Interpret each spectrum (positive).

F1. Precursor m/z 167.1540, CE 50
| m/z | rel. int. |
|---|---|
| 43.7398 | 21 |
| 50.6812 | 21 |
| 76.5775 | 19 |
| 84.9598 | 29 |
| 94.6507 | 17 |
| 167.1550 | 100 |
The ion is C10H19N2+. Another ion of the same compound would help confirm this. Much of the strong signal is not assigned to this ion. It comes off at 7.4 min.

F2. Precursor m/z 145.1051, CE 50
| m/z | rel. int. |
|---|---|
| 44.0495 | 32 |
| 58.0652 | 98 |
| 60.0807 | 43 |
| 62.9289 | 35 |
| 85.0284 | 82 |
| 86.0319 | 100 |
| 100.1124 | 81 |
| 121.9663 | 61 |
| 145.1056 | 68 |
The ion is C7H14NO2+. What was isolated is the M+1 isotope of that ion. Confidence 0.98. The spectrum may be mixed. It comes off at 7.4 min.

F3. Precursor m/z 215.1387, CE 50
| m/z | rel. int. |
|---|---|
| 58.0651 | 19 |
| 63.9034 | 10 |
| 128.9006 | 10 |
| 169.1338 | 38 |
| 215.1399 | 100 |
Ion C10H19N2O3+, likely [M+H]+ of C10H18N2O3; structure open. Class: Carboxylic acids and derivatives. Confidence 0.70. It comes off at 7.4 min.
Peaks: m/z 215.1399 precursor; m/z 169.1338 C9H17N2O+; m/z 58.0651 C3H8N+

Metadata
MS platform: Thermo Orbitrap Exploris 240
Run type: pooled QC
Run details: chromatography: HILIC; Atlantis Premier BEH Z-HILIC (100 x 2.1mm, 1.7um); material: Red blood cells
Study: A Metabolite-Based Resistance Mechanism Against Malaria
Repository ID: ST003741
